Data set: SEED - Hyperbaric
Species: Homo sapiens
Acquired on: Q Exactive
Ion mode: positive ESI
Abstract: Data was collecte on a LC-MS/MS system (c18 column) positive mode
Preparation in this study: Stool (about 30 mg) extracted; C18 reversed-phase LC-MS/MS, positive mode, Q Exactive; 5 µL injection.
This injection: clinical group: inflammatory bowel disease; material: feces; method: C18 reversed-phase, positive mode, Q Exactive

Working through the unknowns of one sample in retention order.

{"SpectrumId": 1, "RtSec": 129, "Charge": "1+", "Pepmass": 415.2189, "mzs": [70.0654, 74.0603, 86.0965, 102.0549, 120.0656, 130.0498, 173.0921, 191.1026, 197.1285, 397.2084], "intensities": [31.05, 21.79, 46.73, 16.71, 100.00, 26.03, 68.85, 39.50, 42.14, 26.03], "annotation": ["C4H8N+", "C3H8NO+", "C5H12N+", "C4H8NO2+", "C4H10NO3+", "C5H8NO3+", "C7H13N2O3+", "C7H15N2O4+", "C10H17N2O2+", "C18H29N4O6+ loss of H2O"]}
Interpretation: Likely formula C18H30N4O7 ([M+H]+, ion C18H31N4O7+). Class: Polypeptides. Estimated probability 0.89.

{"SpectrumId": 2, "RtSec": 130, "Charge": "1+", "Pepmass": 194.1175, "mzs": [58.0656, 84.0811, 89.0597, 107.0491, 135.0441, 136.0473, 194.1176], "intensities": [19.03, 1.76, 3.68, 2.53, 59.62, 2.04, 100.00], "annotation": ["C3H8N+", "", "", "C7H7O+ loss of C4H9NO", "C8H7O2+ loss of C3H9N", "", "C11H16NO2+ precursor"]}
Interpretation: Tentatively (4-carboxyphenyl)methyl-trimethylazanium, C[N+](C)(C)Cc1ccc(C(=O)O)cc1 (C11H16NO2, [M]+). Estimated probability 0.57.
Chance of each structure for C11H16NO2 [M]+: 57% (4-carboxyphenyl)methyl-trimethylazanium, C[N+](C)(C)Cc1ccc(C(=O)O)cc1 | 6% (3-carboxyphenyl)methyl-trimethylazanium, C[N+](C)(C)Cc1cccc(C(=O)O)c1 | 37% none of these

{"SpectrumId": 3, "RtSec": 131, "Charge": "1+", "Pepmass": 616.3674, "mzs": [70.0655, 72.0810, 84.0809, 86.0965, 101.1072, 129.1022, 155.1178, 187.0714, 229.1548, 616.3659], "intensities": [45.65, 16.88, 92.97, 24.11, 11.02, 100.00, 11.23, 12.34, 17.70, 13.73], "annotation": ["C4H8N+", "C4H10N+", "C5H10N+", "C5H12N+", "C5H13N2+", "C6H13N2O+", "C8H15N2O+", "C7H11N2O4+", "C11H21N2O3+", "C27H50N7O9+ precursor"]}
Interpretation: Best ion formula, uncertain: C27H50N7O9+. Estimated probability 0.59.

{"SpectrumId": 4, "RtSec": 133, "Charge": "1+", "Pepmass": 775.3473, "mzs": [70.0654, 86.0965, 171.0764, 185.0922, 205.0821, 213.0871, 302.1342, 303.1371, 343.1256, 456.2096], "intensities": [74.71, 95.70, 13.33, 14.07, 7.46, 34.84, 100.00, 7.79, 7.50, 9.18], "annotation": ["C4H8N+", "C5H12N+", "C7H11N2O3+", "C8H13N2O3+", "C7H13N2O5+", "C9H13N2O4+", "C12H20N3O6+", "", "", ""]}
Interpretation: Likely formula C31H50N8O15 ([M+H]+, ion C31H51N8O15+). Estimated probability 0.80.

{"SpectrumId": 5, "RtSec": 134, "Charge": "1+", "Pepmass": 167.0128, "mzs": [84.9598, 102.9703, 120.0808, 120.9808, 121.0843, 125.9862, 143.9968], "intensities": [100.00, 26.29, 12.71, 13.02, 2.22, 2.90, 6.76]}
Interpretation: Likely calcium adduct ion: CaC5H7N2O2+. Estimated probability 0.86.

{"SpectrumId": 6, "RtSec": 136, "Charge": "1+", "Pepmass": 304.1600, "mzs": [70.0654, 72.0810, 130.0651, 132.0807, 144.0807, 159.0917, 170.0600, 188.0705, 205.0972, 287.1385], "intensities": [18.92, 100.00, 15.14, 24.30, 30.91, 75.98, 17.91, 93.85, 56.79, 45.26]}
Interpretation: Small ions: 159.0917 C10H11N2+, 72.0810 C4H10N+, 70.0654 C4H8N+. Often a marker: 159.0917 (tryptophan immonium), 70.0654 (proline immonium); isomers are possible. No confident formula. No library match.

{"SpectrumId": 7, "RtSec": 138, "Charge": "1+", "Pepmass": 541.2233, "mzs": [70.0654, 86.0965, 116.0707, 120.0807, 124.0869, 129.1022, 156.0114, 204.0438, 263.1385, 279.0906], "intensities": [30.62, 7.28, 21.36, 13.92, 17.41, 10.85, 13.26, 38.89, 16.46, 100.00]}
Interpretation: Small ions: 129.1022 C6H13N2O+, 124.0869 C6H10N3+, 120.0807 C8H10N+, 116.0707 C5H10NO2+, 86.0965 C5H12N+, 70.0654 C4H8N+. Often a marker: 70.0654 (proline immonium); isomers are possible. No confident formula. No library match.

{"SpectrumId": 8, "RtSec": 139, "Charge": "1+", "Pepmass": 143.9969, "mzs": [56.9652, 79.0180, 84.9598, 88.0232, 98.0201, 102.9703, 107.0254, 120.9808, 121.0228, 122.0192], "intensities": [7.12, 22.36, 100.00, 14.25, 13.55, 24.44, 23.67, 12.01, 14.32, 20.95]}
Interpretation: Likely inorganic or metal-containing ion. Estimated probability 0.80.

{"SpectrumId": 9, "RtSec": 139, "Charge": "1+", "Pepmass": 328.2228, "mzs": [70.0654, 72.0811, 86.0965, 136.0757, 169.1336, 183.1492, 211.1441, 215.1392, 216.1426, 328.2227], "intensities": [88.33, 4.05, 20.09, 34.84, 5.88, 14.27, 13.24, 100.00, 5.38, 15.09], "annotation": ["C4H8N+", "C4H10N+", "C5H12N+", "C8H10NO+", "C9H17N2O+", "C10H19N2O+", "C11H19N2O2+", "C10H19N2O3+", "", "C16H30N3O4+ precursor"]}
Interpretation: Tentatively Ile-Pro-Val, CCC(C)C(N)C(=O)N1CCCC1C(=O)NC(C(=O)O)C(C)C or a related isomer (C16H29N3O4, [M+H]+). Estimated probability 0.52.

{"SpectrumId": 10, "RtSec": 140, "Charge": "1+", "Pepmass": 214.1074, "mzs": [69.0702, 70.0655, 84.0809, 86.0965, 97.0648, 100.0393, 101.0233, 168.1020, 186.1124, 214.1069], "intensities": [32.62, 5.13, 4.62, 83.59, 4.05, 100.00, 15.86, 35.47, 4.55, 5.14], "annotation": ["C5H9+", "C4H8N+", "C5H10N+", "C5H12N+", "C6H9O+", "C4H6NO2+", "C4H5O3+", "C9H14NO2+ loss of CH2O2", "C9H16NO3+ loss of CO", "C10H16NO4+ precursor"]}
Interpretation: [M+H-H2O]+ of C10H17NO5; probably 2-(3-carboxypropanoylamino)-3-methylpentanoic acid, CCC(C)C(NC(=O)CCC(=O)O)C(=O)O or a near isomer. Class: Carboxylic acids and derivatives. Estimated probability 0.85.
Chance of each structure for C10H17NO5 [M+H-H2O]+: 85% 2-(3-carboxypropanoylamino)-3-methylpentanoic acid, CCC(C)C(NC(=O)CCC(=O)O)C(=O)O | 6% N-succinyl-leucine, CC(C)CC(NC(=O)CCC(=O)O)C(=O)O | 9% none of these

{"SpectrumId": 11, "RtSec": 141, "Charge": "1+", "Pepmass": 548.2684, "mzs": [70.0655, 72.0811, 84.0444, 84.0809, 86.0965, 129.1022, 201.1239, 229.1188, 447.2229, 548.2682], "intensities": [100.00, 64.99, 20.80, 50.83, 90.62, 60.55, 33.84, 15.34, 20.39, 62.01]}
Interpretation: Small ions: 129.1022 C6H13N2O+, 86.0965 C5H12N+, 84.0809 C5H10N+, 84.0444 C4H6NO+, 72.0811 C4H10N+, 70.0655 C4H8N+. Often a marker: 86.0965 (leucine or isoleucine immonium), 84.0809 (lysine or pipecolate immonium), 84.0444 (glutamate or glutamine fragment); isomers are possible. No confident formula. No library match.

{"SpectrumId": 12, "RtSec": 145, "Charge": "1+", "Pepmass": 388.2544, "mzs": [87.0441, 89.0597, 90.0630, 133.0859, 134.0892, 177.1122, 283.1746, 371.2277, 372.2314], "intensities": [3.73, 100.00, 2.70, 58.30, 2.20, 16.61, 2.41, 15.67, 2.05], "annotation": ["", "C4H9O2+", "", "C6H13O3+", "", "C8H17O4+", "", "C16H35O9+ loss of NH3", ""]}
Interpretation: Tentatively Octaethylene glycol, OCCOCCOCCOCCOCCOCCOCCOCCO (C16H34O9, [M+NH4]+). Class: Organooxygen compounds. Estimated probability 0.52.
Chance of each structure for C16H34O9 [M+NH4]+: 52% Octaethylene glycol, OCCOCCOCCOCCOCCOCCOCCOCCO | 48% none of these

{"SpectrumId": 13, "RtSec": 147, "Charge": "1+", "Pepmass": 554.2935, "mzs": [70.0655, 86.0965, 87.0554, 116.0707, 129.1022, 195.0764, 212.1030, 309.1178, 326.1453, 439.2307], "intensities": [69.92, 37.50, 17.49, 26.07, 17.99, 41.77, 100.00, 23.58, 24.27, 26.37], "annotation": ["C4H8N+", "C5H12N+", "C3H7N2O+", "C5H10NO2+", "C6H13N2O+", "C9H11N2O3+", "C9H14N3O3+", "", "C13H20N5O5+", ""]}
Interpretation: Best ion formula, uncertain: C24H40N7O8+. Estimated probability 0.54.

{"SpectrumId": 14, "RtSec": 149, "Charge": "1+", "Pepmass": 377.1455, "mzs": [70.0654, 72.0810, 84.0808, 86.0965, 110.0713, 120.0807, 129.1020, 243.0876, 259.1115, 377.1457], "intensities": [50.39, 25.12, 32.98, 57.42, 28.32, 14.20, 24.28, 87.06, 22.78, 100.00], "annotation": ["C4H8N+", "C4H10N+", "C5H10N+", "C5H12N+", "C5H8N3+", "C8H10N+", "C6H13N2O+", "C12H11N4O2+", "", "C17H21N4O6+ precursor"]}
Interpretation: Likely Riboflavin, Cc1cc2nc3c(=O)[nH]c(=O)nc-3n(CC(O)C(O)C(O)CO)c2cc1C (C17H20N4O6, [M+H]+). Class: Pteridines and derivatives. Estimated probability 0.85.
Chance of each structure for C17H20N4O6 [M+H]+: 85% Riboflavin, Cc1cc2nc3c(=O)[nH]c(=O)nc-3n(CC(O)C(O)C(O)CO)c2cc1C | 15% none of these

{"SpectrumId": 15, "RtSec": 150, "Charge": "1+", "Pepmass": 330.2383, "mzs": [70.0654, 72.0810, 84.0809, 86.0965, 129.1022, 171.1492, 172.1529, 185.1649, 199.1441, 231.1705], "intensities": [6.62, 100.00, 6.17, 17.72, 4.57, 64.45, 4.17, 7.77, 26.44, 5.81], "annotation": ["C4H8N+", "C4H10N+", "C5H10N+", "C5H12N+", "C6H13N2O+", "C9H19N2O+", "", "C10H21N2O+", "C10H19N2O2+", "C11H23N2O3+ loss of C5H9NO"]}
Interpretation: Likely formula C16H31N3O4 ([M+H]+, ion C16H32N3O4+). Estimated probability 0.99.
Chance of each structure for C16H31N3O4 [M+H]+: 29% Val-Val-Leu, CC(C)CC(NC(=O)C(NC(=O)C(N)C(C)C)C(C)C)C(=O)O | 18% Val-Val-Ile, CCC(C)C(NC(=O)C(NC(=O)C(N)C(C)C)C(C)C)C(=O)O | 53% none of these

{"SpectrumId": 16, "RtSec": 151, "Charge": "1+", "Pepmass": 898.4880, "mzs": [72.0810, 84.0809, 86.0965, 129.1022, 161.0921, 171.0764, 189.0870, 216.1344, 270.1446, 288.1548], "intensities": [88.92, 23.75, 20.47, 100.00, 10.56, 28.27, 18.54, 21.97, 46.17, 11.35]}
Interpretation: Small ions: 171.0764 C7H11N2O3+, 161.0921 C6H13N2O3+, 129.1022 C6H13N2O+, 86.0965 C5H12N+, 84.0809 C5H10N+, 72.0810 C4H10N+. Often a marker: 86.0965 (leucine or isoleucine immonium), 84.0809 (lysine or pipecolate immonium); isomers are possible. No confident formula. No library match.

{"SpectrumId": 17, "RtSec": 152, "Charge": "1+", "Pepmass": 489.2556, "mzs": [70.0654, 72.0811, 86.0965, 102.0549, 183.1129, 197.1285, 201.1235, 229.1183, 243.1339, 245.0767], "intensities": [39.06, 37.11, 100.00, 24.71, 22.81, 31.15, 27.10, 43.90, 55.91, 27.22], "annotation": ["C4H8N+", "C4H10N+", "C5H12N+", "C4H8NO2+", "C9H15N2O2+", "C10H17N2O2+", "C9H17N2O3+", "C10H17N2O4+", "C11H19N2O4+", "C9H13N2O6+"]}
Interpretation: Likely formula C21H36N4O9 ([M+H]+, ion C21H37N4O9+). Class: Polypeptides. Estimated probability 0.89.

{"SpectrumId": 18, "RtSec": 155, "Charge": "1+", "Pepmass": 379.1977, "mzs": [70.0654, 72.0811, 84.0809, 86.0965, 120.0808, 129.1021, 217.0974, 245.0926, 262.1182, 316.1651], "intensities": [32.71, 21.18, 16.17, 24.66, 100.00, 16.89, 14.62, 9.45, 20.75, 9.42], "annotation": ["C4H8N+", "C4H10N+", "C5H10N+", "C5H12N+", "C8H10N+", "C6H13N2O+", "C12H13N2O2+", "C13H13N2O3+", "C13H16N3O3+", "C17H22N3O3+ loss of CH5NO2"]}
Interpretation: Tentatively Phe-Asn-Val, CC(C)C(NC(=O)C(CC(N)=O)NC(=O)C(N)Cc1ccccc1)C(=O)O or a related isomer (C18H26N4O5, [M+H]+). Class: Polypeptides. This scan alone may not settle the call. Estimated probability 0.68.
Chance of each structure for C18H26N4O5 [M+H]+: 68% Phe-Asn-Val, CC(C)C(NC(=O)C(CC(N)=O)NC(=O)C(N)Cc1ccccc1)C(=O)O | 32% none of these

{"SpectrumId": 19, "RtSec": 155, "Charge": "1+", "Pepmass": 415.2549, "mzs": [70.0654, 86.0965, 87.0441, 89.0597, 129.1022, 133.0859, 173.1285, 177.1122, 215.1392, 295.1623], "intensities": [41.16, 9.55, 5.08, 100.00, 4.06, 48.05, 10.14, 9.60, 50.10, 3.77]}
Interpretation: Small ions: 173.1285 C8H17N2O2+, 133.0859 C6H13O3+, 89.0597 C4H9O2+, 87.0441 C4H7O2+, 86.0965 C5H12N+, 70.0654 C4H8N+. Often a marker: 133.0859 (polyethylene glycol unit), 89.0597 (polyethylene glycol unit), 70.0654 (proline immonium); isomers are possible. Candidate ion formulas, none certain: C19H35N4O6+, score 0.31. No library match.

{"SpectrumId": 20, "RtSec": 157, "Charge": "1+", "Pepmass": 460.3114, "mzs": [70.0654, 72.0810, 84.0809, 86.0965, 89.0598, 129.1023, 133.0859, 150.0585, 177.1122, 415.2539], "intensities": [30.47, 40.65, 13.35, 33.91, 100.00, 12.17, 82.23, 10.67, 24.74, 30.25], "annotation": ["", "", "", "", "C4H9O2+", "", "C6H13O3+", "", "C8H17O4+", "C18H39O10+ loss of C2H7N"]}
Interpretation: Best ion formula, uncertain: C20H46NO10+. Class: Organooxygen compounds. This scan alone may not settle the call. Estimated probability 0.88.

{"SpectrumId": 21, "RtSec": 157, "Charge": "1+", "Pepmass": 432.2803, "mzs": [86.0965, 87.0441, 89.0597, 90.0631, 131.0702, 133.0859, 134.0892, 177.1122, 221.1386, 415.2541], "intensities": [2.02, 4.68, 100.00, 2.49, 2.12, 62.89, 2.37, 17.05, 2.89, 11.72], "annotation": ["", "C4H7O2+", "C4H9O2+", "", "", "C6H13O3+", "", "C8H17O4+", "", "C18H39O10+ loss of NH3"]}
Interpretation: Likely Nonaethylene glycol, OCCOCCOCCOCCOCCOCCOCCOCCOCCO (C18H38O10, [M+NH4]+). Class: Organooxygen compounds. Estimated probability 0.88.
Chance of each structure for C18H38O10 [M+NH4]+: 88% Nonaethylene glycol, OCCOCCOCCOCCOCCOCCOCCOCCOCCO | 12% none of these

{"SpectrumId": 22, "RtSec": 157, "Charge": "1+", "Pepmass": 380.1815, "mzs": [70.0654, 72.0811, 86.0965, 118.0862, 120.0808, 129.1022, 217.0974, 233.1131, 235.1076, 263.1024], "intensities": [24.43, 21.25, 17.37, 9.72, 100.00, 11.24, 17.37, 12.23, 18.48, 20.75], "annotation": ["C4H8N+", "C4H10N+", "C5H12N+", "C5H12NO2+", "C8H10N+", "C6H13N2O+", "C12H13N2O2+", "C9H17N2O5+", "C12H15N2O3+", "C13H15N2O4+"]}
Interpretation: Tentatively Phe-Asp-Val, CC(C)C(NC(=O)C(CC(=O)O)NC(=O)C(N)Cc1ccccc1)C(=O)O or a related isomer (C18H25N3O6, [M+H]+). Class: Carboxylic acids and derivatives. Estimated probability 0.67.
Chance of each structure for C18H25N3O6 [M+H]+: 67% Phe-Asp-Val, CC(C)C(NC(=O)C(CC(=O)O)NC(=O)C(N)Cc1ccccc1)C(=O)O | 33% none of these

{"SpectrumId": 23, "RtSec": 159, "Charge": "1+", "Pepmass": 874.4153, "mzs": [70.0654, 86.0965, 159.0766, 171.0763, 185.0921, 187.0710, 211.0715, 213.0870, 284.1238, 401.2032], "intensities": [77.54, 100.00, 8.87, 14.42, 23.90, 10.80, 8.18, 64.79, 30.69, 76.86], "annotation": ["C4H8N+", "C5H12N+", "C6H11N2O3+", "C7H11N2O3+", "C8H13N2O3+", "C7H11N2O4+", "C9H11N2O4+", "C9H13N2O4+", "C12H18N3O5+", ""]}
Interpretation: Likely formula C36H59N9O16 ([M+H]+, ion C36H60N9O16+). Estimated probability 0.72.

{"SpectrumId": 24, "RtSec": 159, "Charge": "1+", "Pepmass": 360.2129, "mzs": [70.0655, 86.0965, 120.0808, 132.1019, 141.1022, 156.1021, 183.1129, 200.1394, 201.1234, 229.1183], "intensities": [15.44, 55.57, 7.69, 6.76, 9.45, 10.08, 8.65, 8.04, 100.00, 14.03], "annotation": ["C4H8N+", "C5H12N+", "C8H10N+", "C6H14NO2+", "C7H13N2O+", "C8H14NO2+", "C9H15N2O2+", "C9H18N3O2+", "C9H17N2O3+", "C10H17N2O4+"]}
Interpretation: Tentatively Asp-Leu-Ile, CCC(C)C(NC(=O)C(CC(C)C)NC(=O)C(N)CC(=O)O)C(=O)O or a related isomer (C16H29N3O6, [M+H]+). Class: Polypeptides. Estimated probability 0.51.
Chance of each structure for C16H29N3O6 [M+H]+: 11% Asp-Ile-Ile, CCC(C)C(NC(=O)C(NC(=O)C(N)CC(=O)O)C(C)CC)C(=O)O | 8% Asp-Leu-Ile, CCC(C)C(NC(=O)C(CC(C)C)NC(=O)C(N)CC(=O)O)C(=O)O | 7% Asp-Leu-Leu, CC(C)CC(NC(=O)C(CC(C)C)NC(=O)C(N)CC(=O)O)C(=O)O | 7% Asp-Ile-Leu, CCC(C)C(NC(=O)C(N)CC(=O)O)C(=O)NC(CC(C)C)C(=O)O | 67% none of these

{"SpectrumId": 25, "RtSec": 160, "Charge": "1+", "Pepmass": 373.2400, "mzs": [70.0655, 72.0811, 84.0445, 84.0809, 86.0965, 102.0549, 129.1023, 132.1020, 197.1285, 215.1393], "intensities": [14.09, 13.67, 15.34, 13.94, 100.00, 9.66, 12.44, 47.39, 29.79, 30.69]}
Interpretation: Small ions: 132.1020 C6H14NO2+, 129.1023 C6H13N2O+, 102.0549 C4H8NO2+, 86.0965 C5H12N+, 84.0809 C5H10N+, 84.0445 C4H6NO+, 72.0811 C4H10N+, 70.0655 C4H8N+. Often a marker: 86.0965 (leucine or isoleucine immonium), 84.0445 (glutamate or glutamine fragment); isomers are possible. No confident formula. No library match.

{"SpectrumId": 26, "RtSec": 160, "Charge": "1+", "Pepmass": 266.1020, "mzs": [101.0233, 103.0542, 120.0808, 121.0842, 131.0492, 166.0864, 202.0862, 220.0970, 230.0812, 248.0916], "intensities": [16.66, 2.81, 100.00, 4.14, 4.30, 20.76, 30.59, 8.73, 3.78, 6.30], "annotation": ["C4H5O3+", "", "C8H10N+ phenylalanine immonium", "", "C9H7O+", "C9H12NO2+", "C12H12NO2+ loss of CH2O2 + H2O", "C12H14NO3+ loss of CH2O2", "", "C13H14NO4+ loss of H2O"]}
Interpretation: Likely N-succinyl-phenylalanine, O=C(O)CCC(=O)NC(Cc1ccccc1)C(=O)O (C13H15NO5, [M+H]+). Class: Carboxylic acids and derivatives. Estimated probability 0.74.
Chance of each structure for C13H15NO5 [M+H]+: 74% N-succinyl-phenylalanine, O=C(O)CCC(=O)NC(Cc1ccccc1)C(=O)O | 26% none of these

{"SpectrumId": 27, "RtSec": 160, "Charge": "1+", "Pepmass": 346.2338, "mzs": [70.0654, 74.0603, 86.0965, 101.0710, 120.0808, 129.1022, 143.1178, 187.1441, 188.1478, 215.1393], "intensities": [6.87, 6.82, 25.27, 14.65, 3.91, 6.15, 5.95, 100.00, 4.77, 22.05], "annotation": ["C4H8N+", "C3H8NO+", "C5H12N+", "C4H9N2O+", "", "C6H13N2O+", "C7H15N2O+", "C9H19N2O2+", "", "C10H19N2O3+"]}
Interpretation: Tentatively Thr-Leu-Ile, CCC(C)C(NC(=O)C(CC(C)C)NC(=O)C(N)C(C)O)C(=O)O or a related isomer (C16H31N3O5, [M+H]+). Class: Polypeptides. Estimated probability 0.52.
Chance of each structure for C16H31N3O5 [M+H]+: 13% Thr-Ile-Ile, CCC(C)C(NC(=O)C(NC(=O)C(N)C(C)O)C(C)CC)C(=O)O | 7% Thr-Ile-Leu, CCC(C)C(NC(=O)C(N)C(C)O)C(=O)NC(CC(C)C)C(=O)O | 5% Thr-Leu-Ile, CCC(C)C(NC(=O)C(CC(C)C)NC(=O)C(N)C(C)O)C(=O)O | 75% none of these

{"SpectrumId": 28, "RtSec": 160, "Charge": "1+", "Pepmass": 301.1515, "mzs": [70.0654, 72.0811, 84.0810, 86.0965, 110.0713, 120.0808, 129.1023, 154.0838, 188.0683, 301.1518], "intensities": [10.17, 8.40, 11.72, 26.37, 4.77, 5.19, 9.56, 5.51, 41.33, 100.00], "annotation": ["C4H8N+", "C4H10N+", "C5H10N+", "C5H12N+", "", "C8H10N+", "C6H13N2O+", "C6H13NNaO2+", "C9H11NNaO2+", "C15H22N2NaO3+ precursor"]}
Interpretation: Likely formula C15H22N2O3 ([M+Na]+, ion C15H22N2NaO3+). Class: Carboxylic acids and derivatives. Estimated probability 0.81.
Chance of each structure for C15H22N2O3 [M+Na]+: 6% H-Leu-Phe-OH, CC(C)CC(N)C(=O)NC(Cc1ccccc1)C(=O)O | 5% H-Ile-Phe, CCC(C)C(N)C(=O)NC(Cc1ccccc1)C(=O)O | 5% Phenylalanylisoleucine, CCC(C)C(NC(=O)C(N)Cc1ccccc1)C(=O)O | 3% H-Phe-Leu-OH, CC(C)CC(NC(=O)C(N)Cc1ccccc1)C(=O)O | 81% none of these

{"SpectrumId": 29, "RtSec": 160, "Charge": "1+", "Pepmass": 288.0837, "mzs": [70.0654, 72.0810, 84.0810, 86.0965, 116.0706, 129.1022, 141.0157, 144.0839, 188.0683, 288.0837], "intensities": [18.79, 11.90, 16.02, 24.12, 13.02, 11.79, 25.12, 12.76, 21.45, 100.00], "annotation": ["C4H8N+", "C4H10N+", "C5H10N+", "C5H12N+", "C5H10NO2+", "", "C4H6NaO4+", "", "C9H11NNaO2+", "C13H15NNaO5+ precursor"]}
Interpretation: Tentatively N-succinyl-phenylalanine, O=C(O)CCC(=O)NC(Cc1ccccc1)C(=O)O (C13H15NO5, [M+Na]+). This ion alone may not settle the call. Estimated probability 0.70.

{"SpectrumId": 30, "RtSec": 160, "Charge": "1+", "Pepmass": 557.3334, "mzs": [70.0654, 72.0811, 84.0808, 86.0965, 110.0713, 120.0807, 129.1021, 166.0864, 279.1695, 343.1989], "intensities": [100.00, 50.83, 27.22, 72.95, 18.57, 66.70, 29.91, 14.25, 24.45, 17.60], "annotation": ["C4H8N+", "C4H10N+", "C5H10N+", "C5H12N+", "C5H8N3+", "C8H10N+", "C6H13N2O+", "C9H12NO2+", "C15H23N2O3+", ""]}
Interpretation: Best ion formula, uncertain: C30H45N4O6+. Estimated probability 0.86.
Chance of each structure for C15H22N2O3 [2M+H]+: 30% H-Leu-Phe-OH, CC(C)CC(N)C(=O)NC(Cc1ccccc1)C(=O)O | 12% H-Phe-Leu-OH, CC(C)CC(NC(=O)C(N)Cc1ccccc1)C(=O)O | 8% H-Ile-Phe, CCC(C)C(N)C(=O)NC(Cc1ccccc1)C(=O)O | 7% Phenylalanylisoleucine, CCC(C)C(NC(=O)C(N)Cc1ccccc1)C(=O)O | 43% none of these
